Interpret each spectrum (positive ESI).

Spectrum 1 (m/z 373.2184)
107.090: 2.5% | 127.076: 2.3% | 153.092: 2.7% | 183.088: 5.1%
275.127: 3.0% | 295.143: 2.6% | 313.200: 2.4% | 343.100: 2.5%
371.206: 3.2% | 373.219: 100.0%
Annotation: Best ion formula, uncertain: C20H31F2O4+. This ion alone may not settle the call. RT 232 s.

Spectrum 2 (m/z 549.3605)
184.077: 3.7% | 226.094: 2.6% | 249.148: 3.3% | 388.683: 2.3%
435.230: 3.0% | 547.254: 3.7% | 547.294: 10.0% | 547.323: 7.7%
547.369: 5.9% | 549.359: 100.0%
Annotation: Formula: undetermined. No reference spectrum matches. RT 254 s.

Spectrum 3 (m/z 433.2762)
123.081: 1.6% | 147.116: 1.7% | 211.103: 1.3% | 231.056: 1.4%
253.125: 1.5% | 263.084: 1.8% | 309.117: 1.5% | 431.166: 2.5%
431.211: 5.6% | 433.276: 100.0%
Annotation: Fragments with one fitting formula: 147.116 C11H15+, 123.081 C8H11O+. Formula: undetermined. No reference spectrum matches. RT 216 s.

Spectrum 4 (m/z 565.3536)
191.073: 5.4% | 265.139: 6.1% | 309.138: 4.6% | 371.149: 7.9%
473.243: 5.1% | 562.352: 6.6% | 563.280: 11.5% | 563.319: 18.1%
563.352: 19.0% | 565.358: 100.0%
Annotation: Formula: undetermined. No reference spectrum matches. RT 229 s.

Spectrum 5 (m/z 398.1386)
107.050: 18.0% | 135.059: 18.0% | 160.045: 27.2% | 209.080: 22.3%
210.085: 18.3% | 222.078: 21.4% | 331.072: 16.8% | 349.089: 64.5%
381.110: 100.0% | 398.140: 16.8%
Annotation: Precursor loses NH3 to 381.110. Best ion formula, uncertain: C17H24N3O6S+. This scan alone may not settle the call. Confidence 0.89. RT 126 s.
Structure candidates, most likely first: COC(=O)C(NC(=O)C(N)c1ccc(O)cc1)C1NC(C(=O)O)C(C)(C)S1 as [M+H]+ 0.30 | COC1(NC(=O)COc2ccccc2)C(=O)N2C(C(=O)O)C(C)(C)SC21 as [M+NH4]+ 0.07 | something else 0.63

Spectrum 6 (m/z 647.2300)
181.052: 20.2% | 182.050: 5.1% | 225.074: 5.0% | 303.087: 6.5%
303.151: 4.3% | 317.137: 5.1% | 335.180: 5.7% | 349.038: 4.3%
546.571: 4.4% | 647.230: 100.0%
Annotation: Best ion formula, uncertain: C30H40NaO14+. This scan alone may not settle the call. RT 191 s.

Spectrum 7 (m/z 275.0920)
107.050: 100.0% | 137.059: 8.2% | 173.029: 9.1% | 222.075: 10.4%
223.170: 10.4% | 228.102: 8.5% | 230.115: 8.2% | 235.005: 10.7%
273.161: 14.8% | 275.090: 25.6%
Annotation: Main product ions: 137.059 C8H9O2+, 107.050 C7H7O+. Likely formula C15H14O5 ([M+H]+, ion C15H15O5+). Confidence 0.83. RT 181 s.
Structure candidates for C15H14O5 [M+H]+, most likely first: phloretin, O=C(CCc1ccc(O)cc1)c1c(O)cc(O)cc1O 0.35 | something else 0.65

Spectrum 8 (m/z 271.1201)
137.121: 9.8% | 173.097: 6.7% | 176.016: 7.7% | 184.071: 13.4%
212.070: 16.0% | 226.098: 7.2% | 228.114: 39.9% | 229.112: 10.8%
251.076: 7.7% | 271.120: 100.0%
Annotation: Precursor loses HNCO to 228.114, CH3NO to 226.098. Formula: undetermined. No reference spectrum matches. RT 100 s.

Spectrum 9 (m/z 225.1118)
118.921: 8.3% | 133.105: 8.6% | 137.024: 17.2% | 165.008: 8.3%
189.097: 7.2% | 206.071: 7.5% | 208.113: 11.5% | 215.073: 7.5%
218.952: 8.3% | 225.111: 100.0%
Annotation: Best ion formula, uncertain: C12H17O4+. This scan alone may not settle the call. RT 39 s.

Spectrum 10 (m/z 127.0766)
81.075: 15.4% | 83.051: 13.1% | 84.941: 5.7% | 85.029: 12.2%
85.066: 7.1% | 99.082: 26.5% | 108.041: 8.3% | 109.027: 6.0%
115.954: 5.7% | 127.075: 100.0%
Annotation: Precursor loses CO to 99.082, C2H2O to 85.066, C3H6 to 85.029. Formula: undetermined. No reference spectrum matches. RT 35 s.

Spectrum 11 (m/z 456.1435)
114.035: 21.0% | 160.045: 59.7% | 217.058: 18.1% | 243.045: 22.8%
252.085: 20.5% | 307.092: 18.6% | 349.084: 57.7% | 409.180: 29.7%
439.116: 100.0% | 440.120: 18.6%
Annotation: Precursor loses NH3 to 439.116. Likely formula C19H22N2O8S ([M+NH4]+, ion C19H26N3O8S+). This scan alone may not settle the call. Confidence 0.72. RT 133 s.

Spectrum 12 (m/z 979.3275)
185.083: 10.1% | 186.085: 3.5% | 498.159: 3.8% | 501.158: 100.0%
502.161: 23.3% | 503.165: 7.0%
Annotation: Composition C40H60NaO26+; not identified further. This scan alone may not settle the call. Confidence 0.94. RT 115 s.

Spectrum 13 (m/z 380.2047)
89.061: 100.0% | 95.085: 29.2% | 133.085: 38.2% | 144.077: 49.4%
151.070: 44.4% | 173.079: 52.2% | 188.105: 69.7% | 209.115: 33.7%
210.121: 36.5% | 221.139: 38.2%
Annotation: Best ion formula, uncertain: C20H30NO6+. This scan alone may not settle the call. RT 181 s.

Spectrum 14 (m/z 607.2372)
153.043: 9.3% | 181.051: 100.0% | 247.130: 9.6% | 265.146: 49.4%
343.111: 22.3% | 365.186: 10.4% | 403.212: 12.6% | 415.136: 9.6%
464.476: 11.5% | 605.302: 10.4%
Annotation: Best ion formula, uncertain: C30H39O13+. This scan alone may not settle the call. RT 190 s.

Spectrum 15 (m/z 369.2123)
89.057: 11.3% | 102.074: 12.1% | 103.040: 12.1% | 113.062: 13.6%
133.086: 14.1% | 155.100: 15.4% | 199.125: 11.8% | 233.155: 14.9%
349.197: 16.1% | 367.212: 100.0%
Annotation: Fragments with one fitting formula: 133.086 C6H13O3+. Formula: undetermined. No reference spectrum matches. RT 181 s.
